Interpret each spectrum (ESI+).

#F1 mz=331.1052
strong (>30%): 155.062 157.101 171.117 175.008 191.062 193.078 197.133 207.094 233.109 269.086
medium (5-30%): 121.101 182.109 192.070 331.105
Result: Fragments with one fitting formula: 157.101 C12H13+, 121.101 C9H13+. Observed at 7.9 min.

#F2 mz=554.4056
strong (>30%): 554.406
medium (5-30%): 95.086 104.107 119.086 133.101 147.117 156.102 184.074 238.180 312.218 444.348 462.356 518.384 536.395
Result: Losses from the precursor: H2O to 536.395, 2 H2O to 518.384. Fragments with one fitting formula: 156.102 C8H14NO2+, 147.117 C11H15+, 119.086 C9H11+, 104.107 C5H14NO+, 95.086 C7H11+. Often a marker: 104.107 (choline); isomers are possible. Observed at 7.9 min.

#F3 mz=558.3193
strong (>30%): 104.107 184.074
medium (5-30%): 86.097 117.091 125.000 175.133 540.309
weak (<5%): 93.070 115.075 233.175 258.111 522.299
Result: Tentatively the lipid LPC 20:5;O (C28H48NO8P, [M+H]+). (p = 0.66). Observed at 8.3 min.
Assigned peaks: 86.097: C5H12N+; 104.107: C5H14NO+; 117.091: C6H13O2+; 125.000: C2H6O4P+; 175.133: C9H19O3+; 184.074: C5H15NO4P+; 522.299: C28H45NO6P+ loss of 2 H2O; 540.309: C28H47NO7P+ loss of H2O

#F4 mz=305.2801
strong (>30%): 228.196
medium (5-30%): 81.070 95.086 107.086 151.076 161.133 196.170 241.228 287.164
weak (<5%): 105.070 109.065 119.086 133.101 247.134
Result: Fragments with one fitting formula: 95.086 C7H11+, 81.070 C6H9+. Candidate ion formulas, none certain: C16H37N2O3+ (64% of fragment height). Observed at 8.4 min.

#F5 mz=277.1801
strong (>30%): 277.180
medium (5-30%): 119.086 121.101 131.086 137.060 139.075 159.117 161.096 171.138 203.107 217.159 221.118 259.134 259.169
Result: The ion is C17H25O3+. This scan alone may not settle the call. (p = 0.98). Observed at 8.4 min.
Assigned peaks: 119.086: C9H11+ loss of C8H14O3; 121.101: C9H13+ loss of C8H12O3; 131.086: C10H11+ loss of C7H14O3; 137.060: C8H9O2+ loss of C9H16O; 139.075: C8H11O2+ loss of C9H14O; 159.117: C12H15+ loss of C5H10O3; 161.096: C11H13O+ loss of C6H12O2; 171.138: C10H19O2+ loss of C7H6O; 203.107: C13H15O2+ loss of C4H10O; 217.159: C15H21O+ loss of C2H4O2; 221.118: C13H17O3+ loss of C4H8; 259.169: C17H23O2+ loss of H2O; 277.180: C17H25O3+ precursor

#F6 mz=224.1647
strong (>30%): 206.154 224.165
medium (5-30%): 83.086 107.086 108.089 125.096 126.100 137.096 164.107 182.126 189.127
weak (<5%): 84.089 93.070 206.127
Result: C13H22NO2+; most likely C13H21NO2 as [M+H]+. No structure assigned. (p = 0.88). Observed at 7.9 min.
Assigned peaks: 83.086: C6H11+ loss of C7H11NO2; 93.070: C7H9+ loss of C6H13NO2; 107.086: C8H11+ loss of C5H11NO2; 125.096: C8H13O+ loss of C5H9NO; 137.096: C9H13O+ loss of C4H9NO; 164.107: C10H14NO+ loss of C3H8O; 189.127: C13H17O+ loss of H2O + NH3; 206.154: C13H20NO+ loss of H2O; 224.165: C13H22NO2+ precursor
Chance of each structure for C13H21NO2 [M+H]+: CC(C)C=C1CC(C)(O)C2CCCN2C1=O: 0.05; CC12CCC(C(=CNCCO)C1=O)C2(C)C (in silico): 0.05; something else: 0.90

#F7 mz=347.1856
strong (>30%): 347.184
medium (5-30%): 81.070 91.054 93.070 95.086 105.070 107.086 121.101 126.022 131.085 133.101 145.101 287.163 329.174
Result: The ion is C20H27O5+. (p = 0.99). Observed at 8.5 min.
Assigned peaks: 81.070: C6H9+; 91.054: C7H7+; 93.070: C7H9+; 95.086: C7H11+; 105.070: C8H9+; 107.086: C8H11+; 121.101: C9H13+; 131.085: C10H11+; 145.101: C11H13+; 347.184: C20H27O5+ precursor

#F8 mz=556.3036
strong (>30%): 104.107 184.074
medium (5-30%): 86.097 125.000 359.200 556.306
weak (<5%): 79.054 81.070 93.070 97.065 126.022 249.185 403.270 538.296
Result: C28H47NO8P+; most likely C28H46NO8P as [M+H]+. No structure assigned. Class: Glycerophospholipids. (p = 0.73). Observed at 8.5 min.
Assigned peaks: 86.097: C5H12N+; 104.107: C5H14NO+; 125.000: C2H6O4P+; 184.074: C5H15NO4P+; 359.200: C18H32O5P+ loss of C10H15NO3; 556.306: C28H47NO8P+ precursor

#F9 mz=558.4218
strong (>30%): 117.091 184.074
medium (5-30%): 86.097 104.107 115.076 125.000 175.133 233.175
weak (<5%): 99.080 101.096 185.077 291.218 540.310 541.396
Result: Fragments with one fitting formula: 117.091 C6H13O2+, 115.076 C6H11O2+, 104.107 C5H14NO+, 86.097 C5H12N+. Observed at 8.3 min.

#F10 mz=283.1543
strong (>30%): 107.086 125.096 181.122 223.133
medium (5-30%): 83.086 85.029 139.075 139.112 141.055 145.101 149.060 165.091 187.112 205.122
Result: C15H23O5+; most likely C15H22O5 as [M+H]+. No structure assigned. (p = 0.89). Observed at 7.8 min.
Assigned peaks: 83.086: C6H11+; 85.029: C4H5O2+ loss of C11H18O3; 107.086: C8H11+ loss of C7H12O5; 125.096: C8H13O+ loss of C7H10O4; 139.075: C8H11O2+ loss of C7H12O3; 139.112: C9H15O+ loss of C6H8O4; 141.055: C7H9O3+ loss of C8H14O2; 145.101: C11H13+ loss of C4H10O5; 149.060: C9H9O2+ loss of C6H14O3; 165.091: C10H13O2+ loss of C5H10O3; 181.122: C11H17O2+ loss of C4H6O3; 187.112: C13H15O+ loss of C2H8O4; 205.122: C13H17O2+ loss of C2H6O3; 223.133: C13H19O3+ loss of C2H4O2

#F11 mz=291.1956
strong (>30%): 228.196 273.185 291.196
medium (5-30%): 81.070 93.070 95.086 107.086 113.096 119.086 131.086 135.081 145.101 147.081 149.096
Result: The ion is C18H27O3+. (p = 1.00). Observed at 8.4 min.
Assigned peaks: 81.070: C6H9+; 93.070: C7H9+ loss of C11H18O3; 95.086: C7H11+ loss of C11H16O3; 107.086: C8H11+ loss of C10H16O3; 113.096: C7H13O+ loss of C11H14O2; 119.086: C9H11+ loss of C9H16O3; 131.086: C10H11+ loss of C8H16O3; 135.081: C9H11O+ loss of C9H16O2; 145.101: C11H13+ loss of C7H14O3; 147.081: C10H11O+ loss of C8H16O2; 149.096: C10H13O+ loss of C8H14O2; 273.185: C18H25O2+ loss of H2O; 291.196: C18H27O3+ precursor

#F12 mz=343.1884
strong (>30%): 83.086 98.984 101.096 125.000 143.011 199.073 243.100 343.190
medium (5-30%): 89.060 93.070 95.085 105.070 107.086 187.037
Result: Tentatively bis(2-butoxyethyl) 2-hydroxyethyl phosphate, CCCCOCCOP(=O)(OCCO)OCCOCCCC (C14H31O7P, [M+H]+). Class: Organic phosphoric acids and derivatives. (p = 0.60). Observed at 8.1 min.
Assigned peaks: 83.086: C6H11+; 89.060: C4H9O2+; 93.070: C7H9+; 95.085: C7H11+; 98.984: H4O4P+; 101.096: C6H13O+; 105.070: C8H9+; 107.086: C8H11+; 125.000: C2H6O4P+; 143.011: C2H8O5P+; 187.037: C4H12O6P+ loss of C10H20O; 199.073: C6H16O5P+ loss of C8H16O2; 243.100: C8H20O6P+ loss of C6H12O; 343.190: C14H32O7P+ precursor
Chance of each structure for C14H31O7P [M+H]+: bis(2-butoxyethyl) 2-hydroxyethyl phosphate, CCCCOCCOP(=O)(OCCO)OCCOCCCC: 0.60; CCCCOCCOCCOP(=O)(O)OCCOCCCC (in silico): 0.05; something else: 0.35

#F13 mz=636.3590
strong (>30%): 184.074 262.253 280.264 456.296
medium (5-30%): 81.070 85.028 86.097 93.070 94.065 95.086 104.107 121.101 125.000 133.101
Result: Losses from the precursor: C6H12O6 to 456.296. Fragments with one fitting formula: 121.101 C9H13+, 104.107 C5H14NO+, 95.086 C7H11+, 94.065 C6H8N+, 93.070 C7H9+, 86.097 C5H12N+, 85.028 C4H5O2+, 81.070 C6H9+. Often a marker: 104.107 (choline); isomers are possible. Observed at 8.3 min.

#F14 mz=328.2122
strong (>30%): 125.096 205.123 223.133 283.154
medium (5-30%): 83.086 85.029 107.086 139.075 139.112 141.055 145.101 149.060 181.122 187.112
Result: C17H30NO5+; most likely C17H26O5 as [M+NH4]+. No structure assigned. (p = 0.86). Observed at 7.8 min.
Assigned peaks: 83.086: C6H11+; 85.029: C4H5O2+; 107.086: C8H11+; 125.096: C8H13O+; 139.075: C8H11O2+ loss of C9H19NO3; 139.112: C9H15O+ loss of C8H15NO4; 141.055: C7H9O3+ loss of C10H21NO2; 145.101: C11H13+ loss of C6H17NO5; 149.060: C9H9O2+ loss of C8H21NO3; 181.122: C11H17O2+ loss of C6H13NO3; 223.133: C13H19O3+ loss of C4H11NO2; 283.154: C15H23O5+ loss of C2H7N

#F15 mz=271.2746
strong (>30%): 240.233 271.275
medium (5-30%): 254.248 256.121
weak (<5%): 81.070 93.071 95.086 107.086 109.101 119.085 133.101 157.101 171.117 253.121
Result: Tentatively N-[3-(methylamino)propyl]dodecanamide, CCCCCCCCCCCC(=O)NCCCNC or a related isomer (C16H34N2O, [M+H]+). (p = 0.63). Observed at 8.0 min.
Assigned peaks: 240.233: C15H30NO+ loss of CH5N; 254.248: C16H32NO+ loss of NH3; 271.275: C16H35N2O+ precursor
Chance of each structure for C16H34N2O [M+H]+: N-[3-(methylamino)propyl]dodecanamide, CCCCCCCCCCCC(=O)NCCCNC: 0.63; something else: 0.37

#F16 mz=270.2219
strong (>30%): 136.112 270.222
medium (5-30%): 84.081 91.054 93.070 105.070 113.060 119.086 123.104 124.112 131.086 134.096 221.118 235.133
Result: C19H28N+; most likely C19H27N as [M+H]+. No structure assigned. (p = 0.77). Observed at 7.9 min.
Assigned peaks: 84.081: C5H10N+ loss of C14H18; 91.054: C7H7+ loss of C12H21N; 93.070: C7H9+ loss of C12H19N; 105.070: C8H9+ loss of C11H19N; 119.086: C9H11+ loss of C10H17N; 124.112: C8H14N+ loss of C11H14; 131.086: C10H11+ loss of C9H17N; 134.096: C9H12N+ loss of C10H16; 136.112: C9H14N+ loss of C10H14; 270.222: C19H28N+ precursor

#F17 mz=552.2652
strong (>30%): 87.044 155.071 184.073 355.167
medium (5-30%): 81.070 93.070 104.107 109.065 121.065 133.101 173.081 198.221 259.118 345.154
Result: Fragments with one fitting formula: 173.081 C8H13O4+, 155.071 C8H11O3+, 121.065 C8H9O+, 109.065 C7H9O+, 104.107 C5H14NO+, 93.070 C7H9+, 87.044 C4H7O2+, 81.070 C6H9+. Often a marker: 104.107 (choline); isomers are possible. Observed at 8.0 min.

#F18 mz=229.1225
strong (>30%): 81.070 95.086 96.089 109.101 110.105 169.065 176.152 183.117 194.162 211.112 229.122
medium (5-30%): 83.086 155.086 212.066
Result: C15H17O2+; most likely C15H16O2 as [M+H]+. No structure assigned. (p = 0.85). Observed at 8.1 min.
Assigned peaks: 81.070: C6H9+ loss of C9H8O2; 83.086: C6H11+ loss of C9H6O2; 95.086: C7H11+ loss of C8H6O2; 109.101: C8H13+ loss of C7H4O2; 155.086: C12H11+ loss of C3H6O2; 169.065: C12H9O+ loss of C3H8O; 183.117: C14H15+ loss of CH2O2; 211.112: C15H15O+ loss of H2O; 229.122: C15H17O2+ precursor

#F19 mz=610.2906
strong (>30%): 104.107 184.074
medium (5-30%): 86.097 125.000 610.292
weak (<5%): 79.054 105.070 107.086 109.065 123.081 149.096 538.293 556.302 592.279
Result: Fragments with one fitting formula: 104.107 C5H14NO+, 86.097 C5H12N+. Often a marker: 104.107 (choline); isomers are possible. Observed at 7.9 min.

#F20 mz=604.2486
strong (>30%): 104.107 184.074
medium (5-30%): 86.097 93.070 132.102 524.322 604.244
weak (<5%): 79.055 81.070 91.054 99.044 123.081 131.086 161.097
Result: Fragments with one fitting formula: 132.102 C6H14NO2+, 104.107 C5H14NO+, 93.070 C7H9+, 86.097 C5H12N+. Often a marker: 104.107 (choline); isomers are possible. Observed at 7.8 min.

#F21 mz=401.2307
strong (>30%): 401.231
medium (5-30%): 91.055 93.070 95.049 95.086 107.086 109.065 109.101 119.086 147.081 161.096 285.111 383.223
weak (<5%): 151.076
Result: Tentative composition C22H34NaO5+. Another ion of the same compound would help confirm this. (p = 0.72). Observed at 8.4 min.
Assigned peaks: 91.055: C7H7+; 93.070: C7H9+; 95.049: C6H7O+; 95.086: C7H11+; 107.086: C8H11+; 109.065: C7H9O+; 109.101: C8H13+; 119.086: C9H11+; 147.081: C10H11O+; 151.076: C9H11O2+; 161.096: C11H13O+; 401.231: C22H34NaO5+ precursor

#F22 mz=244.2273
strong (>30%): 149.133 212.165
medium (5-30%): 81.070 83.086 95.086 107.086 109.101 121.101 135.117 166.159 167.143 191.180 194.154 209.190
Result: The ion is C14H30NO2+. (p = 0.97). Observed at 8.2 min.
Assigned peaks: 81.070: C6H9+ loss of C8H21NO2; 83.086: C6H11+ loss of C8H19NO2; 95.086: C7H11+ loss of C7H19NO2; 107.086: C8H11+ loss of C6H19NO2; 109.101: C8H13+ loss of C6H17NO2; 121.101: C9H13+ loss of C5H17NO2; 149.133: C11H17+ loss of C3H13NO2; 166.159: C11H20N+ loss of C3H10O2; 167.143: C11H19O+ loss of C3H11NO; 191.180: C14H23+ loss of 2 H2O + NH3; 209.190: C14H25O+ loss of H2O + NH3

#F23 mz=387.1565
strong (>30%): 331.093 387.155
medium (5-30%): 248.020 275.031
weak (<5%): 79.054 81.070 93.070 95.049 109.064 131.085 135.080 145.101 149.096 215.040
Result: Tentative composition C21H27N2OS2+. (p = 0.54). Observed at 8.3 min.
Assigned peaks: 79.054: C6H7+; 81.070: C6H9+; 93.070: C7H9+; 95.049: C6H7O+; 109.064: C7H9O+; 131.085: C10H11+; 135.080: C9H11O+; 145.101: C11H13+; 149.096: C10H13O+; 215.040: C12H9NOS+•; 248.020: C12H10NOS2+ loss of C9H17N; 275.031: C13H11N2OS2+ loss of C8H16; 331.093: C17H19N2OS2+ loss of C4H8; 387.155: C21H27N2OS2+ precursor

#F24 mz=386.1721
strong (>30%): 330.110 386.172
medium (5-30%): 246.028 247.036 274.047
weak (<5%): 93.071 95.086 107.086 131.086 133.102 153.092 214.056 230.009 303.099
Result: Tentative composition C21H28N3S2+. (p = 0.59). Observed at 8.2 min.
Assigned peaks: 214.056: C12H10N2S+•; 230.009: C12H8NS2+ loss of C9H20N2; 246.028: C12H10N2S2+•; 247.036: C12H11N2S2+ loss of C9H17N; 274.047: C13H12N3S2+ loss of C8H16; 330.110: C17H20N3S2+ loss of C4H8; 386.172: C21H28N3S2+ precursor

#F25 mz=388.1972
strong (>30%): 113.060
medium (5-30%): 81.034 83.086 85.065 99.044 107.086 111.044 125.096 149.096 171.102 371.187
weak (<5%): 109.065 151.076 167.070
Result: Tentative composition C18H30NO8+. (p = 0.51). Observed at 8.1 min.
Assigned peaks: 81.034: C5H5O+; 83.086: C6H11+; 85.065: C5H9O+; 99.044: C5H7O2+; 107.086: C8H11+; 111.044: C6H7O2+; 113.060: C6H9O2+; 125.096: C8H13O+; 149.096: C10H13O+; 167.070: C9H11O3+; 171.102: C9H15O3+

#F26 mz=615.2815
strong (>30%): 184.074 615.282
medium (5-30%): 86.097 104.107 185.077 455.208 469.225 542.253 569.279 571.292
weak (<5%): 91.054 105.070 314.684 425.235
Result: Losses from the precursor: CO2 to 571.292. Fragments with one fitting formula: 105.070 C8H9+, 104.107 C5H14NO+, 91.054 C7H7+, 86.097 C5H12N+. Often a marker: 104.107 (choline); isomers are possible. Candidate ion formulas, none certain: C34H39N4O7+ (84% of fragment height). Observed at 7.9 min.

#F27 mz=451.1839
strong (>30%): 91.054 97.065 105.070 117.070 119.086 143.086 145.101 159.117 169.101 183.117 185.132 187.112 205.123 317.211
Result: Fragments with one fitting formula: 169.101 C13H13+, 159.117 C12H15+, 145.101 C11H13+, 143.086 C11H11+, 119.086 C9H11+, 117.070 C9H9+, 105.070 C8H9+, 97.065 C6H9O+, 91.054 C7H7+. Often a marker: 91.054 (benzyl or tropylium); isomers are possible. Observed at 7.9 min.

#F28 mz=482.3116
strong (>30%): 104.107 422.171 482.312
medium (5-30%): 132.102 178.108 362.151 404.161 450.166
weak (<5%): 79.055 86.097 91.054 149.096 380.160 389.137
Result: Tentative composition C26H44NO7+. This scan alone may not settle the call. (p = 0.87). Observed at 8.4 min.
Assigned peaks: 86.097: C5H12N+; 104.107: C5H14NO+; 132.102: C6H14NO2+; 178.108: C7H16NO4+; 482.312: C26H44NO7+ precursor

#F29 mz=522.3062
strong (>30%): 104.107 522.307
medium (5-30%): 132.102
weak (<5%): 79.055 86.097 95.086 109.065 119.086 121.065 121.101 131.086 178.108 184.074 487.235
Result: Fragments with one fitting formula: 132.102 C6H14NO2+, 104.107 C5H14NO+. Often a marker: 104.107 (choline); isomers are possible. Candidate ion formulas, none certain: C28H44NO8+ (93% of fragment height). Observed at 7.8 min.

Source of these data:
Source given for the study: Ocean Environmental Samples
Instrument: Q Exactive
Method: Q Exactive
Title: 220420 EcoHABMBARI0421 EnvMetabOrbi
Keywords: Ocean
